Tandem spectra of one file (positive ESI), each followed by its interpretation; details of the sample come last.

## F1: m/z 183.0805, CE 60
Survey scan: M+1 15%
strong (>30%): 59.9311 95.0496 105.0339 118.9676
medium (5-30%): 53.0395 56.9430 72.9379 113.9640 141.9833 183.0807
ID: [M+H]+ of C13H10O, probably Benzophenone, O=C(c1ccccc1)c1ccccc1. Class: Benzene and substituted derivatives. Elutes at 7.9 min.
Ranked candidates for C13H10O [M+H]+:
- Benzophenone, O=C(c1ccccc1)c1ccccc1 (0.89)
- something else (0.11)
Annotated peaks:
- 183.0807 = precursor
- 105.0339 = C7H5O+ benzoyl
- 95.0496 = C6H7O+ (loss of C7H4)
- 53.0395 = C4H5+ (loss of C9H6O)

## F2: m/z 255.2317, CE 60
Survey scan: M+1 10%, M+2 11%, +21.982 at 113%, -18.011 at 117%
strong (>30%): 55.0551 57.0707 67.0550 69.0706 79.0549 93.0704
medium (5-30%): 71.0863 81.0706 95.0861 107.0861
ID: Likely formula C16H30O2 ([M+H]+, ion C16H31O2+). Class: Fatty Acyls. Elutes at 8.0 min.
Annotated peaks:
- 107.0861 = C8H11+ (loss of C8H20O2)
- 95.0861 = C7H11+ (loss of C9H20O2)
- 93.0704 = C7H9+ (loss of C9H22O2)
- 81.0706 = C6H9+ (loss of C10H22O2)
- 79.0549 = C6H7+ (loss of C10H24O2)
- 71.0863 = C5H11+ (loss of C11H20O2)
- 69.0706 = C5H9+ (loss of C11H22O2)
- 67.0550 = C5H7+ (loss of C11H24O2)
- 57.0707 = C4H9+ (loss of C12H22O2)
- 55.0551 = C4H7+

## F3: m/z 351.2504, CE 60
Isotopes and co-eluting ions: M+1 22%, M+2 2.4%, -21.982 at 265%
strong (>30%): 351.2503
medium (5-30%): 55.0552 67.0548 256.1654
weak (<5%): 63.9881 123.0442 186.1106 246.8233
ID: Likely formula C19H36O4 ([M+Na]+, ion C19H36NaO4+). Class: Fatty Acyls. This ion alone may not settle the call. Elutes at 8.0 min.
Annotated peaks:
- 351.2503 = precursor
- 123.0442 = C7H7O2+
- 67.0548 = C5H7+
- 55.0552 = C4H7+

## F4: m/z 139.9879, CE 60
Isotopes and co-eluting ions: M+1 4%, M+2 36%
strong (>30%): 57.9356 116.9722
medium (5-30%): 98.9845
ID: Likely inorganic or metal-containing ion. Elutes at 8.0 min.

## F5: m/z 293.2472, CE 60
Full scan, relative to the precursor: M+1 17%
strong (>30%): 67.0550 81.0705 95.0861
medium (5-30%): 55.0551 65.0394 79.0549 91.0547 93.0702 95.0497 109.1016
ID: A weak lead: FA 18:3 methyl ester, C19H32O2, [M+H]+. Elutes at 8.1 min.
Annotated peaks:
- 109.1016 = C8H13+ (loss of C11H20O2)
- 95.0861 = C7H11+ (loss of C12H22O2)
- 95.0497 = C6H7O+ (loss of C13H26O)
- 93.0702 = C7H9+
- 91.0547 = C7H7+
- 81.0705 = C6H9+
- 79.0549 = C6H7+
- 67.0550 = C5H7+
- 65.0394 = C5H5+
- 55.0551 = C4H7+

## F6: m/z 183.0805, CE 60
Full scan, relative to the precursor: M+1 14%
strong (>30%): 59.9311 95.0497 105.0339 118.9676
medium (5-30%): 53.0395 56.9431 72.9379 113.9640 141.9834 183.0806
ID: [M+H]+ of C13H10O, probably Benzophenone, O=C(c1ccccc1)c1ccccc1. Class: Benzene and substituted derivatives. Elutes at 8.1 min.
Ranked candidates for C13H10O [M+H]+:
- Benzophenone, O=C(c1ccccc1)c1ccccc1 (0.89)
- something else (0.11)
Annotated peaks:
- 183.0806 = precursor
- 105.0339 = C7H5O+ benzoyl
- 95.0497 = C6H7O+ (loss of C7H4)
- 53.0395 = C4H5+ (loss of C9H6O)

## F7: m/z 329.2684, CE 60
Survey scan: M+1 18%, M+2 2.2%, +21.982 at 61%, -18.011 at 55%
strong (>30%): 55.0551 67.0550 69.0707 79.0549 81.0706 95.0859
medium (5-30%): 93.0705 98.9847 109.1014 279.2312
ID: Likely formula C19H36O4 ([M+H]+, ion C19H37O4+). Elutes at 8.1 min.
Annotated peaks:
- 109.1014 = C8H13+
- 95.0859 = C7H11+
- 93.0705 = C7H9+
- 81.0706 = C6H9+
- 79.0549 = C6H7+
- 69.0707 = C5H9+
- 67.0550 = C5H7+
- 55.0551 = C4H7+

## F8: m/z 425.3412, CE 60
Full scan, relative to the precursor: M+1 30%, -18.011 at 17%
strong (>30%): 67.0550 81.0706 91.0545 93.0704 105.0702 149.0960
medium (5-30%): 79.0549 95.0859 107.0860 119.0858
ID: Tentatively alpha-Tocotrienol, CC(C)=CCCC(C)=CCCC(C)=CCCC1(C)CCc2c(C)c(O)c(C)c(C)c2O1 or a related isomer (C29H44O2, [M+H]+). Class: Prenol lipids. Elutes at 8.2 min.
Ranked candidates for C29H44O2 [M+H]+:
- alpha-Tocotrienol, CC(C)=CCCC(C)=CCCC(C)=CCCC1(C)CCc2c(C)c(O)c(C)c(C)c2O1 (0.35)
- CC(=CCCC(C)=CCCC(C)=CCCC1(C)CCc2c(C)cc(C)c(C)c2O1)CO (in silico) (0.05)
- something else (0.60)
Annotated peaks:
- 149.0960 = C10H13O+
- 119.0858 = C9H11+
- 107.0860 = C8H11+
- 105.0702 = C8H9+
- 95.0859 = C7H11+
- 93.0704 = C7H9+
- 91.0545 = C7H7+
- 81.0706 = C6H9+
- 79.0549 = C6H7+
- 67.0550 = C5H7+

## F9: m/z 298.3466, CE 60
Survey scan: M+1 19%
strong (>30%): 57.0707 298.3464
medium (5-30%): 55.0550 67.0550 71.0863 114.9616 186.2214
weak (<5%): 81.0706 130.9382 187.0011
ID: Composition C20H44N+; not identified further. Class: Organonitrogen compounds. A better scan would help confirm this. Elutes at 8.2 min.
Annotated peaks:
- 298.3464 = precursor
- 186.2214 = C12H28N+ (loss of C8H16)
- 71.0863 = C5H11+
- 57.0707 = C4H9+
- 55.0550 = C4H7+

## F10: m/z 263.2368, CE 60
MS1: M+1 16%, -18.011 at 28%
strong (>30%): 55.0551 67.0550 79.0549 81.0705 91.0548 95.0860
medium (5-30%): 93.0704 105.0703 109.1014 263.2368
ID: Composition C18H31O+; not identified further. Class: Fatty Acyls. Elutes at 8.3 min.
Annotated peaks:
- 263.2368 = precursor
- 109.1014 = C8H13+ (loss of C10H18O)
- 105.0703 = C8H9+ (loss of C10H22O)
- 95.0860 = C7H11+ (loss of C11H20O)
- 93.0704 = C7H9+ (loss of C11H22O)
- 91.0548 = C7H7+ (loss of C11H24O)
- 81.0705 = C6H9+ (loss of C12H22O)
- 79.0549 = C6H7+ (loss of C12H24O)
- 67.0550 = C5H7+ (loss of C13H24O)
- 55.0551 = C4H7+

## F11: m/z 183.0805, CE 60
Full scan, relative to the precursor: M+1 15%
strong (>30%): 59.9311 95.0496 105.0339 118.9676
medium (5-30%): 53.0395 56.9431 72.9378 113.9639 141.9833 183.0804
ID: [M+H]+ of C13H10O, probably Benzophenone, O=C(c1ccccc1)c1ccccc1. Class: Benzene and substituted derivatives. Elutes at 8.4 min.
Ranked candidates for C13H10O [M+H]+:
- Benzophenone, O=C(c1ccccc1)c1ccccc1 (0.89)
- something else (0.11)
Annotated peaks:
- 183.0804 = precursor
- 105.0339 = C7H5O+ benzoyl
- 95.0496 = C6H7O+ (loss of C7H4)
- 53.0395 = C4H5+ (loss of C9H6O)

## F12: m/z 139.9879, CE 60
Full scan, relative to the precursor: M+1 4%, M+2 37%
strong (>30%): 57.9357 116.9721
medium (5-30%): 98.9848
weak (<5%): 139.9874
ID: Likely inorganic or metal-containing ion. Elutes at 8.4 min.

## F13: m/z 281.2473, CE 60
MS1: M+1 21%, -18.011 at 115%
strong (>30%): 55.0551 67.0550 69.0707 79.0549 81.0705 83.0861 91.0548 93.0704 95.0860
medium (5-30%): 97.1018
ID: Composition C18H33O2+; not identified further. Class: Fatty Acyls. Elutes at 8.5 min.
Annotated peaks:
- 97.1018 = C7H13+ (loss of C11H20O2)
- 95.0860 = C7H11+ (loss of C11H22O2)
- 93.0704 = C7H9+ (loss of C11H24O2)
- 91.0548 = C7H7+ (loss of C11H26O2)
- 83.0861 = C6H11+ (loss of C12H22O2)
- 81.0705 = C6H9+
- 79.0549 = C6H7+
- 69.0707 = C5H9+
- 67.0550 = C5H7+
- 55.0551 = C4H7+

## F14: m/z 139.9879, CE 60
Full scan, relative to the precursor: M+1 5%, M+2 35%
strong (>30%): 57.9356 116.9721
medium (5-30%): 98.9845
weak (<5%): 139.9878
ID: Likely inorganic or metal-containing ion. Elutes at 8.6 min.

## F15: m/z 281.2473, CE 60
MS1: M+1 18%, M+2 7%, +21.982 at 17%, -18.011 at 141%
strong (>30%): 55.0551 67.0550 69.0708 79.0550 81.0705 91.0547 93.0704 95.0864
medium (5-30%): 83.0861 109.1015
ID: Composition C18H33O2+; not identified further. Class: Fatty Acyls. Elutes at 8.7 min.
Annotated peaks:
- 109.1015 = C8H13+ (loss of C10H20O2)
- 95.0864 = C7H11+ (loss of C11H22O2)
- 93.0704 = C7H9+ (loss of C11H24O2)
- 91.0547 = C7H7+ (loss of C11H26O2)
- 83.0861 = C6H11+ (loss of C12H22O2)
- 81.0705 = C6H9+
- 79.0550 = C6H7+
- 69.0708 = C5H9+
- 67.0550 = C5H7+
- 55.0551 = C4H7+

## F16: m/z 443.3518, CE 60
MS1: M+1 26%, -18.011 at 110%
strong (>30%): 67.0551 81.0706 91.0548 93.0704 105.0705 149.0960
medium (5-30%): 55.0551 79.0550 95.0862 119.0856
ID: Likely formula C29H46O3 ([M+H]+, ion C29H47O3+). Elutes at 8.7 min.
Ranked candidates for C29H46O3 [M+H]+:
- 7-Oxocholesteryl acetate, CC(=O)OC1CCC2(C)C(=CC(=O)C3C2CCC2(C)C(C(C)CCCC(C)C)CCC32)C1 (0.12)
- something else (0.88)
Annotated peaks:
- 149.0960 = C10H13O+
- 119.0856 = C9H11+
- 105.0705 = C8H9+
- 95.0862 = C7H11+
- 93.0704 = C7H9+
- 91.0548 = C7H7+
- 81.0706 = C6H9+
- 79.0550 = C6H7+
- 67.0551 = C5H7+
- 55.0551 = C4H7+

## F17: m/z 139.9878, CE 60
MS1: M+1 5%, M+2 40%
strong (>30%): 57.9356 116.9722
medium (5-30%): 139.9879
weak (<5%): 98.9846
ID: Likely inorganic or metal-containing ion. Elutes at 8.8 min.

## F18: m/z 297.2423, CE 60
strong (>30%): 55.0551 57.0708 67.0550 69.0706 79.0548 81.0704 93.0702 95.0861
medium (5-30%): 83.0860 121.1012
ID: A weak lead: FA 18:2;O, C18H32O3, [M+H]+. The spectrum may be mixed. Elutes at 9.0 min.
Annotated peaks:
- 121.1012 = C9H13+ (loss of C9H20O3)
- 95.0861 = C7H11+
- 93.0702 = C7H9+
- 83.0860 = C6H11+
- 81.0704 = C6H9+
- 79.0548 = C6H7+
- 69.0706 = C5H9+
- 67.0550 = C5H7+
- 57.0708 = C4H9+
- 55.0551 = C4H7+

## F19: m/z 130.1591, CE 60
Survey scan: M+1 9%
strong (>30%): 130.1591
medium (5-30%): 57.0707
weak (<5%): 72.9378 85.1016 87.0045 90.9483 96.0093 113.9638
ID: Ion formula probably C8H20N+. Elutes at 9.2 min.

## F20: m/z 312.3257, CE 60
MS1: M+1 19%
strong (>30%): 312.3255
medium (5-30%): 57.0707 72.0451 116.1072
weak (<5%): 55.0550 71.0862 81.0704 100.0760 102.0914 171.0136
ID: Likely formula C20H41NO ([M+H]+, ion C20H42NO+). Class: Fatty Acyls. Elutes at 9.2 min.
Ranked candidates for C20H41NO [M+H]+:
- N,N-dimethyloctadecanamide, CCCCCCCCCCCCCCCCCC(=O)N(C)C (0.30)
- something else (0.70)
Annotated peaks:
- 312.3255 = precursor
- 116.1072 = C6H14NO+ (loss of C14H28)
- 102.0914 = C5H12NO+
- 100.0760 = C5H10NO+
- 81.0704 = C6H9+
- 72.0451 = C3H6NO+
- 71.0862 = C5H11+
- 57.0707 = C4H9+
- 55.0550 = C4H7+

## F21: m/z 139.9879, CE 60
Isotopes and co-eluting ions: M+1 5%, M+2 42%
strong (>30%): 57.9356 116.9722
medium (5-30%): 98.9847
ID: Likely inorganic or metal-containing ion. Elutes at 9.3 min.

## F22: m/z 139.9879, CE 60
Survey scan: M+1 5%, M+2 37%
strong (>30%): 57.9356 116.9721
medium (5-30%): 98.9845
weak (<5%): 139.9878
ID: Likely inorganic or metal-containing ion. Elutes at 9.5 min.

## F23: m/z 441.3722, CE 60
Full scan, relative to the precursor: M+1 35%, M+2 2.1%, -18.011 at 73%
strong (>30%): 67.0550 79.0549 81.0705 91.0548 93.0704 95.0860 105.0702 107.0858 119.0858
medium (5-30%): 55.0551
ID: Likely formula C30H48O2 ([M+H]+, ion C30H49O2+). Class: Prenol lipids. Elutes at 9.5 min.
Ranked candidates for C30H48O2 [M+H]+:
- Soyaspongenol C, CC1(C)C=CC2(C)CCC3(C)C(=CCC4C5(C)CCC(O)C(C)(CO)C5CCC43C)C2C1 (0.08)
- betulone, C=C(C)C1CCC2(CO)CCC3(C)C(CCC4C5(C)CCC(=O)C(C)(C)C5CCC43C)C12 (0.08)
- allobetulone, CC1(C)CCC23CCC4(C)C(CCC5C6(C)CCC(=O)C(C)(C)C6CCC54C)C2C1OC3 (0.06)
- something else (0.78)
Annotated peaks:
- 119.0858 = C9H11+
- 107.0858 = C8H11+
- 105.0702 = C8H9+
- 95.0860 = C7H11+
- 93.0704 = C7H9+
- 91.0548 = C7H7+
- 81.0705 = C6H9+
- 79.0549 = C6H7+
- 67.0550 = C5H7+
- 55.0551 = C4H7+

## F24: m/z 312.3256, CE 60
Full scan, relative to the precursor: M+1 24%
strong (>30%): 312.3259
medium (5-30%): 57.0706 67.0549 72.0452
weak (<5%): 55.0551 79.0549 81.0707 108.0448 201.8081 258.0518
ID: Likely formula C20H41NO ([M+H]+, ion C20H42NO+). Class: Fatty Acyls. Elutes at 9.6 min.
Ranked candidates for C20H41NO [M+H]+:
- N,N-dimethyloctadecanamide, CCCCCCCCCCCCCCCCCC(=O)N(C)C (0.30)
- something else (0.70)
Annotated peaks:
- 312.3259 = precursor
- 81.0707 = C6H9+
- 79.0549 = C6H7+
- 72.0452 = C3H6NO+
- 67.0549 = C5H7+
- 57.0706 = C4H9+
- 55.0551 = C4H7+

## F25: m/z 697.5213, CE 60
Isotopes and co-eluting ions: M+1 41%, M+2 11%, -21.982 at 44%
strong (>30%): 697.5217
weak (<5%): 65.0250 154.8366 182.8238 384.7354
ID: Likely inorganic or metal-containing ion. Elutes at 9.6 min.

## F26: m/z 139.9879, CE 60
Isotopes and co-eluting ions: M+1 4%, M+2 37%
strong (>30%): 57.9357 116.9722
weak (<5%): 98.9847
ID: Likely inorganic or metal-containing ion. Elutes at 9.7 min.

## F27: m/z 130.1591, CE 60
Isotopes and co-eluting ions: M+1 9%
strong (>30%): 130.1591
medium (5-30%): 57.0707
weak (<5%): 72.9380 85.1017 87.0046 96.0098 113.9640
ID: Ion formula probably C8H20N+. Elutes at 9.7 min.

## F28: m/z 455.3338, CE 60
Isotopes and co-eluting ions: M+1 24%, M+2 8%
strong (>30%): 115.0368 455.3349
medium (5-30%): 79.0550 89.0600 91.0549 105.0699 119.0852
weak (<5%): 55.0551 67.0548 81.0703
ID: Ion formula probably C24H48NaO6+. Elutes at 9.9 min.
Annotated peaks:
- 455.3349 = precursor
- 119.0852 = C9H11+
- 115.0368 = C3H8NaO3+
- 105.0699 = C8H9+
- 91.0549 = C7H7+
- 81.0703 = C6H9+
- 79.0550 = C6H7+
- 67.0548 = C5H7+
- 55.0551 = C4H7+

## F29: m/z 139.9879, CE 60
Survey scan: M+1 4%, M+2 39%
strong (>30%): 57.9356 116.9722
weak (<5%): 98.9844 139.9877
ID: Likely inorganic or metal-containing ion. Elutes at 9.9 min.

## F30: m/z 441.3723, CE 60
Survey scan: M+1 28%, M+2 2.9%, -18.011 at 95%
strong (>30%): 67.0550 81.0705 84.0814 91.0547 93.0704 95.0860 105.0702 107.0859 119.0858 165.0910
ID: Small ions: 119.0858 C9H11+, 107.0859 C8H11+, 105.0702 C8H9+, 95.0860 C7H11+, 93.0704 C7H9+, 91.0547 C7H7+, 84.0814 C5H10N+, 81.0705 C6H9+, 67.0550 C5H7+. Possible markers: 91.0547 (benzyl or tropylium), 84.0814 (lysine or pipecolate immonium). Elutes at 10.0 min.

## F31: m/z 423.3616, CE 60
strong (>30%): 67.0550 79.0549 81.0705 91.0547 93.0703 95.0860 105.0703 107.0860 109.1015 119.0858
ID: Ion formula probably C30H47O+. The spectrum may be mixed. Elutes at 10.0 min.
Annotated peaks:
- 119.0858 = C9H11+
- 109.1015 = C8H13+
- 107.0860 = C8H11+
- 105.0703 = C8H9+
- 95.0860 = C7H11+
- 93.0703 = C7H9+
- 91.0547 = C7H7+
- 81.0705 = C6H9+
- 79.0549 = C6H7+
- 67.0550 = C5H7+

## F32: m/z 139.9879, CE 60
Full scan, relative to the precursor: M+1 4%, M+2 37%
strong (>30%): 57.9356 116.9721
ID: Likely inorganic or metal-containing ion. Elutes at 10.1 min.

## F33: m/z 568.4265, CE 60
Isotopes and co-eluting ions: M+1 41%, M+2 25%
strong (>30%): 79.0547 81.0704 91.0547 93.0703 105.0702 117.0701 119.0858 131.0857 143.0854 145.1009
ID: Small ions: 131.0857 C10H11+, 119.0858 C9H11+, 117.0701 C9H9+, 105.0702 C8H9+, 93.0703 C7H9+, 91.0547 C7H7+, 81.0704 C6H9+, 79.0547 C6H7+. Possible markers: 91.0547 (benzyl or tropylium). Elutes at 10.3 min.

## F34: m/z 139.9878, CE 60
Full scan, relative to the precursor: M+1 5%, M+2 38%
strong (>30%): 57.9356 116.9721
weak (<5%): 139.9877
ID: Likely inorganic or metal-containing ion. Elutes at 10.4 min.

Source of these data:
Species: Rattus norvegicus
Mass spectrometer: Thermo Q Exactive Orbitrap
Preparation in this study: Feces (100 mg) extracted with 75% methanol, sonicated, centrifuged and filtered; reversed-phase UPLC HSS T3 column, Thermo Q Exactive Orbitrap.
Health: CCl4-induced liver fibrosis
Material: feces
Time: 2 weeks
Dose: 100 mg/kg body weight
Sample metadata: sample source: Sily
Title: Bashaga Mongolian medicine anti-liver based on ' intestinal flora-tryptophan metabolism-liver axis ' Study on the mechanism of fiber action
